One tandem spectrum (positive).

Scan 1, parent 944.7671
mz:337.3118 | rel_int:13
mz:597.5842 | rel_int:12 | label:C41H75NO+•
mz:599.5828 | rel_int:100
mz:601.5678 | rel_int:4 | label:C44H73+
mz:623.5756 | rel_int:93 | label:C43H75O2+
mz:625.5561 | rel_int:8
mz:647.5714 | rel_int:31
mz:649.6061 | rel_int:5
mz:909.8257 | rel_int:7
mz:927.8292 | rel_int:88
Annotation?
Tentative composition C61H102NO6+. Observed at 26.6 min.

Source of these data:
Mass spectrometer: LTQ Velos ETD
Method: LC-MS/MS lipidomics, positive mode
Run type: pooled QC
Study: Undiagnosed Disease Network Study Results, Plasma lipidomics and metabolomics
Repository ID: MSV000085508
